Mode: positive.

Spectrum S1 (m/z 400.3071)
above 50% of base peak at m/z 271.156 [C14H23O5+ loss of C8H19N].
15-50% at m/z 121.065 [C8H9O+] / 383.281 [C22H39O5+ loss of NH3].
4-15% at m/z 165.091 [C10H13O2+] / 209.118 [C12H17O3+ loss of C10H25NO2] / 272.158 / 384.283.
below 4% at m/z 122.071 / 133.088 / 147.080 / 166.096 / 177.112 / 183.103 / 227.128 / 233.191 / 273.161 / 277.217 / 296.294 / 385.284 / 400.306 [C22H42NO5+ (precursor)].
Call: [M+NH4]+ of C22H38O5; best candidate, uncertain: Triton X-45(n=4), CC(C)(C)CC(C)(C)c1ccc(OCCOCCOCCOCCO)cc1. Observed at 5.6 min.
Structure candidates for C22H38O5 [M+NH4]+, most likely first: Triton X-45(n=4), CC(C)(C)CC(C)(C)c1ccc(OCCOCCOCCOCCO)cc1 0.68; CCCCCC(C)(C)c1ccc(OCCOCCOCCOCCO)cc1 0.03; other 0.29

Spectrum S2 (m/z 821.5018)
above 50% of base peak at m/z 761.481 [C41H70NaO11+ loss of C2H4O2] / 821.501 [C43H74NaO13+ (precursor)].
15-50% at m/z 525.301 [C26H46NaO9+] / 641.440 [C37H62NaO7+ loss of C6H12O6] / 701.460 / 702.464 [C39H67NaO9+•] / 762.485.
4-15% at m/z 211.089 / 453.331 [C28H46NaO3+] / 465.288 / 526.303 / 579.438 [C36H60NaO4+] / 581.427 [C30H61O10+] / 582.424 [C35H59NaO5+•] / 642.442 / 683.447 [C39H64NaO8+ loss of C4H10O5] / 703.453 / 743.473 / 763.490.
Call: Tentative composition C43H74NaO13+. Observed at 8.9 min.
Structure candidates for C43H74O13 [M+Na]+, most likely first: CCCC(CC(C)=CC(O)C(C)C1CC(O)CCCCC(C)CCC(OC(C)=O)CC(OC(C)=O)CC(OC(C)=O)CCC(C)C(O)C(C)C(=O)O1)OC(C)=O (in silico) 0.09; COC(C(CC(OC(C)=O)C(C)C(CCC(C)C1OC2(CCC(C)C(CCC(C)C(C)OC(C)=O)O2)CCC1C)OC(C)=O)OC(C)=O)C(OC(C)=O)C(C)C 0.08; other 0.83

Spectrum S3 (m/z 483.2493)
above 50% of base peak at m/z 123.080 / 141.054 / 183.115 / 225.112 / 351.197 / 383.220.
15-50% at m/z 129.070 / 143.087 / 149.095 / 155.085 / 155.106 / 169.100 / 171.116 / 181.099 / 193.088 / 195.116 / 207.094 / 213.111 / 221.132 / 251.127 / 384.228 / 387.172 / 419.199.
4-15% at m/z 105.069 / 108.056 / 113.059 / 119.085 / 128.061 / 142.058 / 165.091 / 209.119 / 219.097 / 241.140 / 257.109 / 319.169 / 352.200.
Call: Small ions: 171.116 C13H15+, 155.085 C12H11+, 129.070 C10H9+, 105.069 C8H9+. Ranked ion formulas (unconfirmed): C25H40O7P+ 0.33. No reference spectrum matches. Observed at 5.8 min.

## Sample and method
Organism: Cyanobacteria
Instrument: maXis
Data set: Cyanobacteria Plate 32 33 34
